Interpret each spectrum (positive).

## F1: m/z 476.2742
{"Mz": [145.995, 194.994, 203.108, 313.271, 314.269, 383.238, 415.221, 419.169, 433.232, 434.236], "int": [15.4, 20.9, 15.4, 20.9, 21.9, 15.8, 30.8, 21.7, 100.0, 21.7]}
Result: Tentative composition C21H44NNaO7P+. Estimated probability 0.63. Elutes at 402 s.
Peaks:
  m/z 313.271 C19H37O3+ (C2H7NNaO4P lost)
  m/z 314.269 C18H36NO3+ (C3H8NaO4P lost)
  m/z 415.221 C19H37NaO6P+ (C2H7NO lost)
  m/z 433.232 C19H39NaO7P+ (C2H5N lost)

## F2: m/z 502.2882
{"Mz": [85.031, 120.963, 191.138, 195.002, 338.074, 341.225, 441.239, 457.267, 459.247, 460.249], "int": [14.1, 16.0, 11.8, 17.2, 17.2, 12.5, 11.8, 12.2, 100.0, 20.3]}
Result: Tentatively the lipid LPE 18:1 (C23H46NO7P, [M+Na]+). Estimated probability 0.60. Elutes at 412 s.
Peaks:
  m/z 191.138 C11H20NaO+
  m/z 195.002 C3H9NaO6P+
  m/z 341.225 C19H34O3P+ (C4H12NNaO4 lost)
  m/z 441.239 C21H39NaO6P+ (C2H7NO lost)
  m/z 457.267 C22H43NaO6P+ (CH3NO lost)
  m/z 459.247 C21H41NaO7P+ (C2H5N lost)

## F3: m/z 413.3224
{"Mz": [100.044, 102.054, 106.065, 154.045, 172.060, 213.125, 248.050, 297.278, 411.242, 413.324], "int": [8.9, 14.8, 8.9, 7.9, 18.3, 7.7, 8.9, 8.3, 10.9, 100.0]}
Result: Low-mass fragments fit 106.065 C7H8N+, 102.054 C4H8NO2+. Elutes at 517 s.

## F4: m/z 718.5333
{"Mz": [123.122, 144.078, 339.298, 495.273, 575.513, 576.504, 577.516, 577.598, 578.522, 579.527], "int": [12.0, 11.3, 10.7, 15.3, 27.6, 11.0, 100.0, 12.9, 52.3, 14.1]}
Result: Probably PE 34:1, C39H76NO8P, as [M+H]+. Estimated probability 0.75. Elutes at 550 s.
Peaks:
  m/z 575.513 C34H72O4P+ (C5H5NO4 lost)
  m/z 577.516 C37H69O4+ (C2H8NO4P lost)
  m/z 578.522 C33H73NO4P+ (C6H4O4 lost)

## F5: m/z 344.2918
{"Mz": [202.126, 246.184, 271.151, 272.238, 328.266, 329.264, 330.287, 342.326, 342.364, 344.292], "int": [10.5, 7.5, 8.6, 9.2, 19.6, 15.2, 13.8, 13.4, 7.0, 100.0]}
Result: Tentative composition C23H38NO+. This scan alone may not settle the call. Elutes at 619 s.

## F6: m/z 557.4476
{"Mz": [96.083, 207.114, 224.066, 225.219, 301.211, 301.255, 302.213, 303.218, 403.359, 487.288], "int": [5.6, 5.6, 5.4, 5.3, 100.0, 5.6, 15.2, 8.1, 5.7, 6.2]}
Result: Tentative composition C31H61N2O6+. This scan alone may not settle the call. Estimated probability 0.73. Elutes at 540 s.
Peaks:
  m/z 207.114 C11H15N2O2+
  m/z 225.219 C15H29O+
  m/z 301.211 C15H29N2O4+

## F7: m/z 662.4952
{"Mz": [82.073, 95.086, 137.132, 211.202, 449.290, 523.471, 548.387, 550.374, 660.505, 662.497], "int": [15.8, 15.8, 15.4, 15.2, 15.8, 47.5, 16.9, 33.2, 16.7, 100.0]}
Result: Low-mass fragments fit 137.132 C10H17+, 95.086 C7H11+. Elutes at 667 s.

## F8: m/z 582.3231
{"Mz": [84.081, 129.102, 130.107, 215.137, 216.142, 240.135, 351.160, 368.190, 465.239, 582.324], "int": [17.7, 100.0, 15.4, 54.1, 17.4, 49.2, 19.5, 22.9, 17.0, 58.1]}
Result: Likely formula C26H43N7O8 ([M+H]+, ion C26H44N7O8+). This scan alone may not settle the call. Estimated probability 0.75. Elutes at 157 s.
Peaks:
  m/z 84.081 C5H10N+
  m/z 129.102 C6H13N2O+
  m/z 240.135 C11H18N3O3+
  m/z 351.160 C11H23N6O7+
  m/z 582.324 C26H44N7O8+ precursor

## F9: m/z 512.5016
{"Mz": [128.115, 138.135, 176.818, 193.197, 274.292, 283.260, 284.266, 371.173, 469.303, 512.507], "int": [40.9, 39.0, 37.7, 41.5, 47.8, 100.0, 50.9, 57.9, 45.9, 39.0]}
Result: Tentative composition C32H66NO3+. Much of the strong signal is not assigned to this ion. Elutes at 781 s.

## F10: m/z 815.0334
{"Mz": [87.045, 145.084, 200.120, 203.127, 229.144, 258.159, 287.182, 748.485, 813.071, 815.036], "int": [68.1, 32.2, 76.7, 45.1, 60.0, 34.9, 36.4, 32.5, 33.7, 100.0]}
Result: Low-mass fragments fit 87.045 C4H7O2+. Elutes at 645 s.

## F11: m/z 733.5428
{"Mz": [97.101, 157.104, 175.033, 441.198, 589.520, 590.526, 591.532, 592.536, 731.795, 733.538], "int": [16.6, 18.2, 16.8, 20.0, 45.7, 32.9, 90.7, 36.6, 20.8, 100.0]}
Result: Low-mass fragments fit 97.101 C7H13+. Elutes at 600 s.

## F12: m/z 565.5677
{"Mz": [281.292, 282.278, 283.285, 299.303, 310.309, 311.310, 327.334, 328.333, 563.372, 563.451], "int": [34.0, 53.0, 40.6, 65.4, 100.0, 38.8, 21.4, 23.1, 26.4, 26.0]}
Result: Tentative composition C36H73N2O2+. Elutes at 627 s.

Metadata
Species: Achromobacter xylosoxidans
Instrument: maXis
Preparation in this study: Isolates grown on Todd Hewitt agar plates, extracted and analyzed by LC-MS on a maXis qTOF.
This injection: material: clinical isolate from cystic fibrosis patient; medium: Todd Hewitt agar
Dataset: CF Strains Todd Hewitt Agar
Keywords: Cystic fibrosis, bacterial isolates
